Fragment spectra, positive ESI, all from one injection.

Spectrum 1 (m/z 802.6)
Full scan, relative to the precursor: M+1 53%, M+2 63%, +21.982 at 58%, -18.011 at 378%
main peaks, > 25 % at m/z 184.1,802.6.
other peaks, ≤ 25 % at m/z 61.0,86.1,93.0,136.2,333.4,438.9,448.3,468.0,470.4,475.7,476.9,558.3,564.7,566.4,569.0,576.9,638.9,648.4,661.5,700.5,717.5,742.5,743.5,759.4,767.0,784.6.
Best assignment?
Ion formula probably C45H89NO8P+. RT = 136 s

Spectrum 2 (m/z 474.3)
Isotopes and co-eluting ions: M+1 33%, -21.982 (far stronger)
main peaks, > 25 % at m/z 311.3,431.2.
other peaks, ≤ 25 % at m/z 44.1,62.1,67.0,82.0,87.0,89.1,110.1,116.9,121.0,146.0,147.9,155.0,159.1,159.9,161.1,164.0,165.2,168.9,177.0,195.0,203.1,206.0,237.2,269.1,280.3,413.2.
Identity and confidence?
Ion formula probably C25H41NNaO6+. The call may need more than this one scan. Confidence 0.54. RT = 182 s

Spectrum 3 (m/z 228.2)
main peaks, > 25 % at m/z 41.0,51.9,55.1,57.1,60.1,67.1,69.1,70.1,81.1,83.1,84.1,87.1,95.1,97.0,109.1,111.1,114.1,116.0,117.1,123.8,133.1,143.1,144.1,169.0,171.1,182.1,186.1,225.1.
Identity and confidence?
Ion formula probably C13H26NO2+. RT = 118 s

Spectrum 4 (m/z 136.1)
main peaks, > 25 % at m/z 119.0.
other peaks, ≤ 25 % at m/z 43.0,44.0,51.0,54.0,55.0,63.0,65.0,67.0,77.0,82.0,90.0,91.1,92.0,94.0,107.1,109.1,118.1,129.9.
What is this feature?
Composition C8H10NO+; not identified further. RT = 312 s

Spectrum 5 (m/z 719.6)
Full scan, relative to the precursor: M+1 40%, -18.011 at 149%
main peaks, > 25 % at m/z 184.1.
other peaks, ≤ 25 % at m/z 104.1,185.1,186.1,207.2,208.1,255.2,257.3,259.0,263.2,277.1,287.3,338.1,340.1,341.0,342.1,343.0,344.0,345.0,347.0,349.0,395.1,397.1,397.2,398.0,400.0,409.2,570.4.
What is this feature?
Ion formula probably C40H82N2O6P+. The selected precursor is its M+2 isotope peak. RT = 164 s

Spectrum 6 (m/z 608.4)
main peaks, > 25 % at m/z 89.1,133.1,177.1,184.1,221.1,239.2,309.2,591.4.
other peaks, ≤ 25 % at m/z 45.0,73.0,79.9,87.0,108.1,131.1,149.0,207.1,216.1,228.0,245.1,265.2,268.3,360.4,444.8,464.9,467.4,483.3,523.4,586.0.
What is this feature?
Ion formula probably C34H58NO8+. The call may need more than this one scan. RT = 111 s

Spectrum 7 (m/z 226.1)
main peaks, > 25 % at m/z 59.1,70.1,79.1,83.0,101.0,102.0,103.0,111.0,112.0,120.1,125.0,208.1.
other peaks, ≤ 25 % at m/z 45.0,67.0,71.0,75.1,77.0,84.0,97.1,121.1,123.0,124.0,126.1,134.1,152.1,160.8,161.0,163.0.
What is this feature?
Ion formula probably C11H16NO2S+. A better scan would help confirm this. RT = 213 s

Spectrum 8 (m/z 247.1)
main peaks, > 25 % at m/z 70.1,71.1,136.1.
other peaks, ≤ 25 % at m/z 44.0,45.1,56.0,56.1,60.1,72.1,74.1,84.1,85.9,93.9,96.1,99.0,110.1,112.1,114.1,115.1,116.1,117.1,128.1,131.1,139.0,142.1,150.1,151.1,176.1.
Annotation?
Ion formula probably C10H19N2O5+. The call may need more than this one scan. Confidence 0.83. RT = 393 s.
Ranked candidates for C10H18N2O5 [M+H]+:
  Val-Glu, CC(C)C(N)C(=O)NC(CCC(=O)O)C(=O)O 27%
  other 73%

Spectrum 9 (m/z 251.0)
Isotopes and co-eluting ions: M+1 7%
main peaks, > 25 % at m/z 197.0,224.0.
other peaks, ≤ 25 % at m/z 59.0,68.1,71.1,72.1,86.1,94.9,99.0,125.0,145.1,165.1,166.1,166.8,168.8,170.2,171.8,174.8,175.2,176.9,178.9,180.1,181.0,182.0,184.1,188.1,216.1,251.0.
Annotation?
Likely inorganic or metal-containing ion. A better scan would help confirm this. Confidence 0.78. RT = 314 s

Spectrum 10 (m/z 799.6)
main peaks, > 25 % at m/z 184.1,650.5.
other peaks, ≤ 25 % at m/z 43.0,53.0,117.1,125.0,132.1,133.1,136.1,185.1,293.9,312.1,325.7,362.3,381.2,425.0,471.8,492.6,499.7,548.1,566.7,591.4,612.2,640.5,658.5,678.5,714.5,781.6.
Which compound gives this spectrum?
A weak lead: PC 36:4;O, C44H80NO9P, [M+H]+. The selected precursor is its M+1 isotope peak. Confidence 0.50. RT = 113 s

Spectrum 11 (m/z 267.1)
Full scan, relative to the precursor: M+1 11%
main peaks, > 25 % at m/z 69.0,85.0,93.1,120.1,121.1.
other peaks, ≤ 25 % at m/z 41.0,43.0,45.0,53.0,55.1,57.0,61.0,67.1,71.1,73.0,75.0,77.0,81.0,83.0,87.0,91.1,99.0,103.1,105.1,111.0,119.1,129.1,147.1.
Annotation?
Ion formula probably C13H19N2O4+. The call may need more than this one scan. RT = 36 s

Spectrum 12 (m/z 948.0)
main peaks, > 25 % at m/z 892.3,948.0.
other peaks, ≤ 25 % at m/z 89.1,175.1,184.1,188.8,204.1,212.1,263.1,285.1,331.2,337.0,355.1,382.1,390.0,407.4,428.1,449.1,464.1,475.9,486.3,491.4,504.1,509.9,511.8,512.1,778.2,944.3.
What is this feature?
Likely multiply charged ion. Another ion of the same compound would help confirm this. Confidence 0.90. The spectrum may be mixed. RT = 485 s

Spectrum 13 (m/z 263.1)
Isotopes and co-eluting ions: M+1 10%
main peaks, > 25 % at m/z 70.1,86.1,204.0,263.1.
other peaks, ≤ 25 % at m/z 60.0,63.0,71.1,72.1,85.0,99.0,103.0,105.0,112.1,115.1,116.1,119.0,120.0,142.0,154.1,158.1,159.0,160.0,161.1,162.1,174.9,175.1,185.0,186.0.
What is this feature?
Ion formula probably C9H15N2O7+. The call may need more than this one scan. Confidence 0.73. RT = 347 s.
Ranked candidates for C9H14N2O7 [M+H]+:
  beta-Asp-Glu, NC(CC(=O)NC(CCC(=O)O)C(=O)O)C(=O)O 16%
  Glutamylaspartate, NC(CCC(=O)NC(CC(=O)O)C(=O)O)C(=O)O 4%
  Asp-Glu, NC(CC(=O)O)C(=O)NC(CCC(=O)O)C(=O)O 3%
  other 77%

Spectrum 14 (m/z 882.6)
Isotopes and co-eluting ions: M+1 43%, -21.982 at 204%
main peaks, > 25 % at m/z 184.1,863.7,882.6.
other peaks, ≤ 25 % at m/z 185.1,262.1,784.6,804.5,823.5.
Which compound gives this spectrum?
Composition C51H90NNaO7P+; not identified further. Another ion of the same compound would help confirm this. RT = 51 s

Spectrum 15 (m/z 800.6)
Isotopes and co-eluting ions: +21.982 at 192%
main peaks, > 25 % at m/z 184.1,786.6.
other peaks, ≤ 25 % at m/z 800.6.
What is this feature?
Ion C46H91NO7P+, likely [M+H]+ of C46H90NO7P; structure open. A better scan would help confirm this. Confidence 0.70. RT = 52 s

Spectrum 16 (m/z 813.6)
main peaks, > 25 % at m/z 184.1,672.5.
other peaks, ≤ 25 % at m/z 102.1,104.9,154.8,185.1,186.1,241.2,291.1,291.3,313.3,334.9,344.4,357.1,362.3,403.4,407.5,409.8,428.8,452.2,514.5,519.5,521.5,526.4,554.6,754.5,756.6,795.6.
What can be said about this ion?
Ion formula probably C45H86N2O8P+. RT = 57 s

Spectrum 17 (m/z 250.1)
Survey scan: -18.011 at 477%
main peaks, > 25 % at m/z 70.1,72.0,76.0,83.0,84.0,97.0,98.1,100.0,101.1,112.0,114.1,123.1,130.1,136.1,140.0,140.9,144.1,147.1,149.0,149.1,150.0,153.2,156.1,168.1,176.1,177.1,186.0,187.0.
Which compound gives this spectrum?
Ion formula probably C8H16N3O6+. The call may need more than this one scan. RT = 415 s

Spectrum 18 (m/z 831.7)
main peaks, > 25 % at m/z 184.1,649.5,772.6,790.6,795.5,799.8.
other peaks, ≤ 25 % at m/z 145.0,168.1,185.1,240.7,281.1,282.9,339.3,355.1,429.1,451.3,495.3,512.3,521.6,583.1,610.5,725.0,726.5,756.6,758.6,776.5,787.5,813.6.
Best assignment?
A weak lead: PC 38:2, C46H88NO8P, [M+NH4]+. Confidence 0.64. RT = 111 s

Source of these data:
Source: Homo sapiens
Instrument: ABI Sciex 6600 TripleTOF
Preparation in this study: Cells extracted with acetonitrile:methanol:water 2:2:1 with labeled internal standards, homogenized, sonicated, dried, reconstituted in 50% acetonitrile; HILIC (BEH Amide) UPLC with TripleTOF 6600 IDA, positive mode.
Sample metadata: material: breast cancer cells; genotype: YEATS8 knockdown; strain: MCF-7; chromatography: Reversed phase; ACQUITY UPLC BEH Amide (100 x 2.1mm,1.7um); sample source: MCF-7 cell
Data set: Untargeted metabolomic profile in control and YEATS4 knockdown MCF-7 cells
